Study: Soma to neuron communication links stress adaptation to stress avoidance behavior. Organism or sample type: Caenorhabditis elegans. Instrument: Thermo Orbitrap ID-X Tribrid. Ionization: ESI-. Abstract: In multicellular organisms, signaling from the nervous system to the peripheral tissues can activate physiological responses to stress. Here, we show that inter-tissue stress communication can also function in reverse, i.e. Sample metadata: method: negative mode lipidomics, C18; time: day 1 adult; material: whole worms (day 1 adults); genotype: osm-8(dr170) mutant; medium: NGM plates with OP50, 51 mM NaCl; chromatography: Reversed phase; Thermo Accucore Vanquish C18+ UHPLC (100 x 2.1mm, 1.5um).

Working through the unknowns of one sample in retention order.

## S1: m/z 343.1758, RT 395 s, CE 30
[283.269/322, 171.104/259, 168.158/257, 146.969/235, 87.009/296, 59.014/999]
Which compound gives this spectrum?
Tentative composition C17H27O7-. The spectrum may be mixed.
Fragment ions: 59.014 C2H3O2- | 87.009 C3H3O3-

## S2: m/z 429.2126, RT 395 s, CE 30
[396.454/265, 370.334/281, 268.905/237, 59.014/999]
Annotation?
Tentative composition C21H33O9-. The spectrum may be mixed.
Fragment ions: 59.014 C2H3O2-

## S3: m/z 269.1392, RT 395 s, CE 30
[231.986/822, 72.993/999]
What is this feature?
Tentative composition C14H21O5-. This scan alone may not settle the call. The spectrum may be mixed.
Fragment ions: 72.993 C2HO3-

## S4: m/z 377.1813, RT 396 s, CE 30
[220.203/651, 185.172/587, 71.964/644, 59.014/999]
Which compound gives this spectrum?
Tentative composition C17H29O9-. The spectrum may be mixed.

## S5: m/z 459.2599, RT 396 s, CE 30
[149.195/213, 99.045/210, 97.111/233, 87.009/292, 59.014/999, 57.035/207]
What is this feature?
Tentative composition C23H39O9-. This scan alone may not settle the call. The spectrum may be mixed.
Fragment ions: 57.035 C3H5O- | 59.014 C2H3O2- | 87.009 C3H3O3- | 99.045 C5H7O2-

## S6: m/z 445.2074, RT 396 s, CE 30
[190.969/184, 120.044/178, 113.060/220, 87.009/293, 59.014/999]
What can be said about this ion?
Tentative composition C21H33O10-. The spectrum may be mixed.
Fragment ions: 59.014 C2H3O2- | 87.009 C3H3O3- | 113.060 C6H9O2-

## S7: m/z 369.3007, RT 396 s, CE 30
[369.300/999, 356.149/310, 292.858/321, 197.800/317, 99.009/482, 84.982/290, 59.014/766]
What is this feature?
Tentative composition C22H41O4-. The spectrum may be mixed.
Possible structures for C22H42O4 [M-H]- (probability): 4-octadecoxy-4-oxobutanoic acid, CCCCCCCCCCCCCCCCCCOC(=O)CCC(=O)O: 0.10 | none of these: 0.90
Fragment ions: 59.014 C2H3O2- | 99.009 C4H3O3- | 369.300 precursor

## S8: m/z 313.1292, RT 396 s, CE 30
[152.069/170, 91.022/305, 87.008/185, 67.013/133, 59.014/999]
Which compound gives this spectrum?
Tentative composition C15H21O7-. This scan alone may not settle the call. The spectrum may be mixed.
Fragment ions: 59.014 C2H3O2- | 87.008 C3H3O3-
